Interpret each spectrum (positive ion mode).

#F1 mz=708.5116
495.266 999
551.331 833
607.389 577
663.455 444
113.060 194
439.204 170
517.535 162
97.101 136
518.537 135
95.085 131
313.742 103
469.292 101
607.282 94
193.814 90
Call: Low-mass fragments fit 113.060 C6H9O2+, 97.101 C7H13+, 95.085 C7H11+. No confident formula. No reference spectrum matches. RT 1031 s. CE 30.

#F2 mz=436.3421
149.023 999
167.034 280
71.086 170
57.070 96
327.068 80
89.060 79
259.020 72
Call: C26H46NO4+; most likely C26H42O4 as [M+NH4]+. No structure assigned. Likely class: Benzene and substituted derivatives. (p = 0.92). RT 1032 s. CE 30.
Possible structures for C26H42O4 [M+NH4]+ (probability): Dinonyl phthalate, CCCCCCCCCOC(=O)c1ccccc1C(=O)OCCCCCCCCC 11%; Octyl decyl phthalate, CCCCCCCCCCOC(=O)c1ccccc1C(=O)OCCCCCCCC 5%; 1-O-heptyl 2-O-undecyl benzene-1,2-dicarboxylate, CCCCCCCCCCCOC(=O)c1ccccc1C(=O)OCCCCCCC 4%; bis(2-ethylheptyl) benzene-1,2-dicarboxylate, CCCCCC(CC)COC(=O)c1ccccc1C(=O)OCC(CC)CCCCC 3%; something else 77%
Fragment ions: 57.070 = C4H9+; 71.086 = C5H11+; 149.023 = C8H5O3+; 167.034 = C8H7O4+

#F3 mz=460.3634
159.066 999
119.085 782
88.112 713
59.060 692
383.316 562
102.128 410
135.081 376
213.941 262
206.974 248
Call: The ion is C25H50NO6+. Likely class: Glycerolipids. This scan alone may not settle the call. (p = 0.95) The spectrum may be mixed. RT 1028 s. CE 30.
Fragment ions: 119.085 = C9H11+; 135.081 = C9H11O+; 159.066 = C7H11O4+

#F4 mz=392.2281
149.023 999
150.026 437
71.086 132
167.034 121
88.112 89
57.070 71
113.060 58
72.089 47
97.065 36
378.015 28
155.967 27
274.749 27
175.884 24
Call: Ion formula probably C18H34NO8+. Another ion of the same compound would help confirm this. (p = 0.61) The spectrum may be mixed. RT 1031 s. CE 30.
Fragment ions: 57.070 = C4H9+; 71.086 = C5H11+; 88.112 = C5H14N+; 113.060 = C6H9O2+; 149.023 = C8H5O3+; 167.034 = C8H7O4+

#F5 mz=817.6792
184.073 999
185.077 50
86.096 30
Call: C46H94N2O7P+; most likely C46H90NO7P as [M+NH4]+. No structure assigned. This scan alone may not settle the call. (p = 0.70). RT 1029 s. CE 30.
Fragment ions: 184.073 = C5H15NO4P+

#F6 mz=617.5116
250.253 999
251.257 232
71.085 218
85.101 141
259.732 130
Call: Ion formula probably C37H70NaO5+. This scan alone may not settle the call. RT 1030 s. CE 30.

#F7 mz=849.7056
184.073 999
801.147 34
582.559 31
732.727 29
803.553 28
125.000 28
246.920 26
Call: Probably PC 39:0, C47H94NO8P, as [M+NH4]+. (p = 0.75). RT 1031 s. CE 30.
Fragment ions: 184.073 = C5H15NO4P+

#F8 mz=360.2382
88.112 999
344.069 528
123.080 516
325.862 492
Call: Ion formula probably C18H34NO6+. Another ion of the same compound would help confirm this. (p = 0.80) The spectrum may be mixed. RT 1032 s. CE 30.
Fragment ions: 88.112 = C5H14N+; 123.080 = C8H11O+

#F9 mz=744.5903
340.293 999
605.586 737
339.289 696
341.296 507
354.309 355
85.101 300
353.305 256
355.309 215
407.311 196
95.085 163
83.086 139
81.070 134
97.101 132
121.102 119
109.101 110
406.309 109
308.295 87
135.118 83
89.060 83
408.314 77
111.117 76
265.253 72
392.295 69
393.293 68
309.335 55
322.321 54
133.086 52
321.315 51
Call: The ion is C42H83NO7P+. Likely class: Glycerophospholipids. (p = 0.97). RT 1031 s. CE 30.
Fragment ions: 81.070 = C6H9+; 83.086 = C6H11+; 85.101 = C6H13+; 95.085 = C7H11+; 97.101 = C7H13+; 109.101 = C8H13+; 111.117 = C8H15+; 121.102 = C9H13+; 265.253 = C18H33O+; 308.295 = C20H38NO+; 321.315 = C22H41O+; 339.289 = C21H39O3+; 353.305 = C22H41O3+; 392.295 = C27H38NO+; 406.309 = C28H40NO+; 605.586 = C40H77O3+

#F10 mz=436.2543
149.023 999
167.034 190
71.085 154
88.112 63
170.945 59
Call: Low-mass fragments fit 88.112 C5H14N+, 71.085 C5H11+. No confident formula. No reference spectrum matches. The spectrum may be mixed. RT 1032 s. CE 30.

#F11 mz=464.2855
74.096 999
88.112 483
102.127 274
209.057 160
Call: Ion formula probably C22H42NO9+. Another ion of the same compound would help confirm this. (p = 0.66) The spectrum may be mixed. RT 1028 s. CE 30.
Fragment ions: 74.096 = C4H12N+; 88.112 = C5H14N+; 102.127 = C6H16N+

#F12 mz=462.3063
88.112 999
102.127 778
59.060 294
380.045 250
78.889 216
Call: Low-mass fragments fit 102.127 C6H16N+, 88.112 C5H14N+, 59.060 C2H7N2+. No confident formula. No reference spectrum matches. RT 1028 s. CE 30.

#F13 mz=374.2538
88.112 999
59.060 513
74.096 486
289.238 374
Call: Ion formula probably C19H36NO6+. This scan alone may not settle the call. (p = 0.88) The spectrum may be mixed. RT 1030 s. CE 30.
Fragment ions: 74.096 = C4H12N+; 88.112 = C5H14N+

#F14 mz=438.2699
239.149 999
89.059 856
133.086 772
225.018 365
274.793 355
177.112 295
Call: Ion formula probably C20H40NO9+. The call may need more than this one scan. (p = 0.76) The spectrum may be mixed. RT 1029 s. CE 30.
Fragment ions: 89.059 = C4H9O2+; 133.086 = C6H13O3+; 177.112 = C8H17O4+; 239.149 = C10H23O6+

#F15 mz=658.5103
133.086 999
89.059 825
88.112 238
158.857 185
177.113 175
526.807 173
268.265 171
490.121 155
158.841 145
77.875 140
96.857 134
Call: The ion is C33H72NO11+. Likely class: Organooxygen compounds. This scan alone may not settle the call. (p = 0.93). RT 1028 s. CE 30.
Fragment ions: 89.059 = C4H9O2+; 133.086 = C6H13O3+

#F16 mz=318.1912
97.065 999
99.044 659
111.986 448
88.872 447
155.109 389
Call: Ion formula probably C15H28NO6+. (p = 0.71). RT 1029 s. CE 30.
Fragment ions: 97.065 = C6H9O+; 99.044 = C5H7O2+

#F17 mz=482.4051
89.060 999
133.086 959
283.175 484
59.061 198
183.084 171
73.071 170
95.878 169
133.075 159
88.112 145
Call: C25H56NO7+; most likely C25H52O7 as [M+NH4]+. No structure assigned. Likely class: Organooxygen compounds. (p = 0.89). RT 1030 s. CE 30.
Possible structures for C25H52O7 [M+NH4]+ (probability): CCCCCCCCCCCCCOCCOCCOCCOCCOCCOCCO 28%; CCCCCCCCCCCC(C)OCCOCCOCCOCCOCCOCCO (in silico) 6%; something else 66%
Fragment ions: 283.175 = C12H27O7+

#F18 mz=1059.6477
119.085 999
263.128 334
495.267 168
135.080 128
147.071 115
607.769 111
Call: Low-mass fragments fit 135.080 C9H11O+, 119.085 C9H11+. No confident formula. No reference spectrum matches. RT 1031 s. CE 30.

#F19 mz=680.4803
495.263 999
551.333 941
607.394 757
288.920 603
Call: Ion formula probably C42H67NO4P+. The spectrum may be mixed. RT 1032 s. CE 30.

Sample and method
Source: Caenorhabditis elegans
MS platform: Thermo Orbitrap ID-X Tribrid
Medium: NGM plates with OP50, 51 mM NaCl
Material: whole worms (day 1 adults)
Time: day 1 adult
Genotype: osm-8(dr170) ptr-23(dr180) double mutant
Method: positive mode lipidomics, C18
Run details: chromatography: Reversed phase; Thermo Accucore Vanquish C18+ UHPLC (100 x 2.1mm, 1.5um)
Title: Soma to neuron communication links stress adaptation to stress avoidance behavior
